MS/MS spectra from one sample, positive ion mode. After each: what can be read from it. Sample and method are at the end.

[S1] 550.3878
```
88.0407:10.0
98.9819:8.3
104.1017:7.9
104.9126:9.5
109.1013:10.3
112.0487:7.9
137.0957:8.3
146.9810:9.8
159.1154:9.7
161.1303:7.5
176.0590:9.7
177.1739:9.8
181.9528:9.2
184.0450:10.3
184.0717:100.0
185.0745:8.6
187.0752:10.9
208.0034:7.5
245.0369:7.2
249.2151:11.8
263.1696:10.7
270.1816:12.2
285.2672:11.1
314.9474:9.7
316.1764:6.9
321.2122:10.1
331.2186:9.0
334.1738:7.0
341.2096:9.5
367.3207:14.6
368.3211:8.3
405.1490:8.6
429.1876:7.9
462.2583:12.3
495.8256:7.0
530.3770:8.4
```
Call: Main product ions: 367.3207 C23H43O3+, 270.1816 C11H29NO4P+. Best ion formula, uncertain: C28H57NO7P+. Likely class: Glycerophospholipids. RT 7.5 min.

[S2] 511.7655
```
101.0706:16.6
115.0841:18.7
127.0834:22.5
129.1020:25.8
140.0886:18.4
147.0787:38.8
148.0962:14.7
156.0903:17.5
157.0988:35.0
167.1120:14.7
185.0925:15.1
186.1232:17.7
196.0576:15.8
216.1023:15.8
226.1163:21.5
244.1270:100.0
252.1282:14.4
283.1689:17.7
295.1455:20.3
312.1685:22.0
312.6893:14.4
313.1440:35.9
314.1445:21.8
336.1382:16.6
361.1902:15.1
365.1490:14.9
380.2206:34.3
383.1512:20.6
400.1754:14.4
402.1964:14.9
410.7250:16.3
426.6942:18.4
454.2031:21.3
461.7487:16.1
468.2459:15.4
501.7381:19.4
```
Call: Fragments with one fitting formula: 148.0962 C6H14NO3+, 101.0706 C4H9N2O+. No confident formula. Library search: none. RT 2.6 min.

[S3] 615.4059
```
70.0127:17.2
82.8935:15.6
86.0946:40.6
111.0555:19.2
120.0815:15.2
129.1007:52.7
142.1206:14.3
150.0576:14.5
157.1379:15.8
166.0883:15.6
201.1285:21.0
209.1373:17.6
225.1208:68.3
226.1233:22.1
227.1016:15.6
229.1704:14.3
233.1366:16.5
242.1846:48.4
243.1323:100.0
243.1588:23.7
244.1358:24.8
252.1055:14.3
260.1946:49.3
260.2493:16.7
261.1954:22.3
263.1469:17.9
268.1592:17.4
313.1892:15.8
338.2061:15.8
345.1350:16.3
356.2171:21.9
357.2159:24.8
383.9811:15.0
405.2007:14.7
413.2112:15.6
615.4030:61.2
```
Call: Main product ions: 356.2171 C17H30N3O5+, 263.1469 C8H19N6O4+, 201.1285 C14H17O+, 111.0555 C5H7N2O+. Best ion formula, uncertain: C29H55N6O8+. RT 4.1 min.
Candidates for C29H54N6O8 [M+H]+, with the chance of each: 0.10 CCC(C)C(N)C(=O)NC(CCC(=O)O)C(=O)NC(C(=O)NC(CCCCN)C(=O)NC(C(=O)O)C(C)CC)C(C)CC (in silico); 0.90 not listed

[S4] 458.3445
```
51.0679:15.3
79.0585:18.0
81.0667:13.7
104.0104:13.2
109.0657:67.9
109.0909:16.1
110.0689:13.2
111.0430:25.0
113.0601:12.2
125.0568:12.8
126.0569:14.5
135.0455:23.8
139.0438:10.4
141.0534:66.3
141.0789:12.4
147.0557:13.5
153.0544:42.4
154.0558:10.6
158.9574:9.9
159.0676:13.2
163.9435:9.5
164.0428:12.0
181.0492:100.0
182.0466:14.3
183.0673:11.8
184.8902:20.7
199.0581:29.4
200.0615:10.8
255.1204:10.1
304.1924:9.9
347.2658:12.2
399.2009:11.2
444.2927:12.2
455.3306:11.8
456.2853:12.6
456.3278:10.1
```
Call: Fragments with one fitting formula: 113.0601 C6H9O2+, 109.0657 C7H9O+. No confident formula. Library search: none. RT 9.4 min.

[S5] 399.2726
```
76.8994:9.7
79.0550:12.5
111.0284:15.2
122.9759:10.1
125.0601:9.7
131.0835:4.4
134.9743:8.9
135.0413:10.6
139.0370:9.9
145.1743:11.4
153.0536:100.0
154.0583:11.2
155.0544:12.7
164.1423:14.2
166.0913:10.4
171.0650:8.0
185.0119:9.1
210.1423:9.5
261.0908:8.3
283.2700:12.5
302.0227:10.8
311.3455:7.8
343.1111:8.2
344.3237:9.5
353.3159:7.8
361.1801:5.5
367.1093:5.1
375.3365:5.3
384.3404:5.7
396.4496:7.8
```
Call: Fragments with one fitting formula: 125.0601 C7H9O2+, 79.0550 C6H7+. No confident formula. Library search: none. RT 8.5 min.

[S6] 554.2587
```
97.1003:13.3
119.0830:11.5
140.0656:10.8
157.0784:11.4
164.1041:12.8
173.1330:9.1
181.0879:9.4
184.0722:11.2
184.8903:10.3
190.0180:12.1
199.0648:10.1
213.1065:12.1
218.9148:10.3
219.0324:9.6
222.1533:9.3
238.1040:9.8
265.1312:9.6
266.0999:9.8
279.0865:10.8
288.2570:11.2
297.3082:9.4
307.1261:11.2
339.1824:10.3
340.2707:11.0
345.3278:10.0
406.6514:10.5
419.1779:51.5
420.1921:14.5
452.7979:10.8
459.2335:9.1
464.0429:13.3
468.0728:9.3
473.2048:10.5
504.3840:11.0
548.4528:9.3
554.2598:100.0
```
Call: Fragments with one fitting formula: 173.1330 C13H17+, 97.1003 C7H13+. No confident formula. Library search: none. RT 8.5 min.

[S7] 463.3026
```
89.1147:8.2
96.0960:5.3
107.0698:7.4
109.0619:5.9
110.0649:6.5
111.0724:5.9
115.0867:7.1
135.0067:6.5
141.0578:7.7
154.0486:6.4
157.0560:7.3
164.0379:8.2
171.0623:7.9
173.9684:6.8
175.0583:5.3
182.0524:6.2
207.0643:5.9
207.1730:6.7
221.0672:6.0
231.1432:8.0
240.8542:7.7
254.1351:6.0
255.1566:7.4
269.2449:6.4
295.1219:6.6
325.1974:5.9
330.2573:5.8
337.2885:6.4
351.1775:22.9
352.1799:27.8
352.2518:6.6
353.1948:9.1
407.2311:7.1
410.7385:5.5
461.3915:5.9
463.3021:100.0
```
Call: Fragments with one fitting formula: 115.0867 C5H11N2O+, 107.0698 C4H11O3+. No confident formula. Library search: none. RT 9.4 min.

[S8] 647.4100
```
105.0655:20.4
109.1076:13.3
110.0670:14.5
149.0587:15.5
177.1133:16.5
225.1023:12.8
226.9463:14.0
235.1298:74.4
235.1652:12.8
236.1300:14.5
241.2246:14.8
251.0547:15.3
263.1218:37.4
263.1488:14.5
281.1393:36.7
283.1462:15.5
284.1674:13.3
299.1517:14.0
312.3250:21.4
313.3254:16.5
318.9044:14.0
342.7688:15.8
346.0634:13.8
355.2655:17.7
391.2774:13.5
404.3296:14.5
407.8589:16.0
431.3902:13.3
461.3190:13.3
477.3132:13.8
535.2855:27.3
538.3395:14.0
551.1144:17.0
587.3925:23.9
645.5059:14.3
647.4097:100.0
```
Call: Losses from the precursor: C2H4O2 to 587.3925. Fragments with one fitting formula: 105.0655 C3H9N2O2+. No confident formula. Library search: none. RT 9.9 min.

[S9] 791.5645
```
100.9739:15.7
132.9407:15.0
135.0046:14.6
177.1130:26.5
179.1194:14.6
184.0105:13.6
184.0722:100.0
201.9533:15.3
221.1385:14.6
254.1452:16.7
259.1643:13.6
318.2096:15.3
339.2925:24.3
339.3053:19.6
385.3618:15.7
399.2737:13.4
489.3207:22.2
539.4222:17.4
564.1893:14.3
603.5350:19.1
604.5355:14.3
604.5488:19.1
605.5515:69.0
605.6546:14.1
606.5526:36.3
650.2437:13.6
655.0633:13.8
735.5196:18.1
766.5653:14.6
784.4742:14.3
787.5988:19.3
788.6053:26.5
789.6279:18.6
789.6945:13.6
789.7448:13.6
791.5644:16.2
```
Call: No confident formula. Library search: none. RT 9.2 min.

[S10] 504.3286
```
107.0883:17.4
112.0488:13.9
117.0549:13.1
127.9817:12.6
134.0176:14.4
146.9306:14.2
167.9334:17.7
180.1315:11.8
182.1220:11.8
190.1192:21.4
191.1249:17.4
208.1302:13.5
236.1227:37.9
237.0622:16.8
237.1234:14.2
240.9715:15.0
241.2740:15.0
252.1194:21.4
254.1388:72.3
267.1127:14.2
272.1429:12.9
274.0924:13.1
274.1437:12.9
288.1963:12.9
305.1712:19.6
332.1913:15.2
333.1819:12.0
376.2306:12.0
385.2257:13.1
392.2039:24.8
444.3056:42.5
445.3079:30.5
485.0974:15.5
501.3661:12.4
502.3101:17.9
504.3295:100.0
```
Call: Losses from the precursor: C2H4O2 to 444.3056. Fragments with one fitting formula: 117.0549 C5H9O3+. No confident formula. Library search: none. RT 8.7 min.

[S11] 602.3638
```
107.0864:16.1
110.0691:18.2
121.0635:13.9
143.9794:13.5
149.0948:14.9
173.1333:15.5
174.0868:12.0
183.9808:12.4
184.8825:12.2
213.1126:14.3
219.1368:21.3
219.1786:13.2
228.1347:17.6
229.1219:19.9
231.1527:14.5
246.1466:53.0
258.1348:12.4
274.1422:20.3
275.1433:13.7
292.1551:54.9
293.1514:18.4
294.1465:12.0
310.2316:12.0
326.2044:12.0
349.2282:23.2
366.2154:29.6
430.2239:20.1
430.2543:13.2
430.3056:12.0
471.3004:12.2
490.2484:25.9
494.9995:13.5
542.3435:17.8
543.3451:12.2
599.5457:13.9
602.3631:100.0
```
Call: Losses from the precursor: C2H4O2 to 542.3435. Fragments with one fitting formula: 173.1333 C13H17+, 107.0864 C8H11+. No confident formula. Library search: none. RT 8.9 min.

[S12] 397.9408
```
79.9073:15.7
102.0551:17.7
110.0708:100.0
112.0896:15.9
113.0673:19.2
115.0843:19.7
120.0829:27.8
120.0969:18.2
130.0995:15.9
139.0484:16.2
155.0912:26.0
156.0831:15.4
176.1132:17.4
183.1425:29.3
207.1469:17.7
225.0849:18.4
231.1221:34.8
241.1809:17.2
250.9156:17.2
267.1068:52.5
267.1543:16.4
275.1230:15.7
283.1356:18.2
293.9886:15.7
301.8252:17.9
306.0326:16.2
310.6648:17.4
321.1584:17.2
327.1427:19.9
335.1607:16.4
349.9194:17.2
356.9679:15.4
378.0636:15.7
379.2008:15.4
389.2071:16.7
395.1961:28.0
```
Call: Fragments with one fitting formula: 110.0708 C5H8N3+, 102.0551 C4H8NO2+. No confident formula. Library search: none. RT 3.9 min.

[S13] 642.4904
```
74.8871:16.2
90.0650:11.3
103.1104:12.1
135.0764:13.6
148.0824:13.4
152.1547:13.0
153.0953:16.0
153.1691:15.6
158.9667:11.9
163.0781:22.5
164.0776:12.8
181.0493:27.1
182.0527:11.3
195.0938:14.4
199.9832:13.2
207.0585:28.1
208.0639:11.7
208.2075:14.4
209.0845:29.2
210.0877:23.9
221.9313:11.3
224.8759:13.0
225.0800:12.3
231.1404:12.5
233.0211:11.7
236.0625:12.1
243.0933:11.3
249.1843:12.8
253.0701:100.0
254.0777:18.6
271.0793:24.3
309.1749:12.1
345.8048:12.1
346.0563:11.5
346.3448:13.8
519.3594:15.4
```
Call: No confident formula. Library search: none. RT 10.4 min.

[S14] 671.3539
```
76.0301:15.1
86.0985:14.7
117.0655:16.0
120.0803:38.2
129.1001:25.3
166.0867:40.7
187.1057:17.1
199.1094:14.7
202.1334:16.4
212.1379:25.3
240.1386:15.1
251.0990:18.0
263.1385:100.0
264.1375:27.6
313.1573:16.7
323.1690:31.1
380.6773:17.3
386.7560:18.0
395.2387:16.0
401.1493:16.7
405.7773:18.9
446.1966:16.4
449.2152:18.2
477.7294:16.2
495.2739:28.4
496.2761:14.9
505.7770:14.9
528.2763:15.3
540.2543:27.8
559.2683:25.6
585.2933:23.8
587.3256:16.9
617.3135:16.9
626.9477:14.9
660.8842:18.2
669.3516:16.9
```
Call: Fragments with one fitting formula: 120.0803 C8H10N+, 117.0655 C4H9N2O2+. No confident formula. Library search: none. RT 4.0 min.

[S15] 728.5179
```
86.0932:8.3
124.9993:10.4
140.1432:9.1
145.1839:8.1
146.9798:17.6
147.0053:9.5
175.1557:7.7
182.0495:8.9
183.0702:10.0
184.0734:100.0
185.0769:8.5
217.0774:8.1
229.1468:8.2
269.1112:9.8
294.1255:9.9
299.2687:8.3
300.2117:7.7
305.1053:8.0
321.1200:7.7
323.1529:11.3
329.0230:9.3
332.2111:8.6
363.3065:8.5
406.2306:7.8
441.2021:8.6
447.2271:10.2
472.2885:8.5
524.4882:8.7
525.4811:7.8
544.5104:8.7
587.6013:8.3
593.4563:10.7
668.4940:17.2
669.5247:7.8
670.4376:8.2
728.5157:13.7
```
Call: Losses from the precursor: C2H4O2 to 668.4940. Main product ions: 184.0734 C5H15NO4P+, 147.0053 CH8O6P+, 140.1432 C9H18N+, 124.9993 C2H6O4P+. Likely the lipid PC 32:3 (C40H74NO8P, [M+H]+). RT 9.0 min.

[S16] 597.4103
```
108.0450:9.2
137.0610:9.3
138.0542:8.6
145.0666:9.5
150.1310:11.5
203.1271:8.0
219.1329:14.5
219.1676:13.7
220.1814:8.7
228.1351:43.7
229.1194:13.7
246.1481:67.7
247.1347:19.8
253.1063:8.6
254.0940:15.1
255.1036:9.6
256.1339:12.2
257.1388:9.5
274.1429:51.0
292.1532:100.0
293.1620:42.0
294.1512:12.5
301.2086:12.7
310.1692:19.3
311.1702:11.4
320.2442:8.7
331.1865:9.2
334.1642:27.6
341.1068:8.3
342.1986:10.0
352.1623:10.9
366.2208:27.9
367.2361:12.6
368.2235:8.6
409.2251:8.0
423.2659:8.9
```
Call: Fragments with one fitting formula: 108.0450 C6H6NO+. No confident formula. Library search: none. RT 8.9 min.

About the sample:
Organism or sample type: Homo sapiens
Mass spectrometer: maXis
Preparation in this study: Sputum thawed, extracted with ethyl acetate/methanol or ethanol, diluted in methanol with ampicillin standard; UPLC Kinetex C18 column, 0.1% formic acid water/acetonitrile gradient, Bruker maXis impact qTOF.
This injection: method: C18 reversed-phase, positive ESI, maXis qTOF; material: sputum
Dataset: Cross Sectional CF Sputum Samples
Accession: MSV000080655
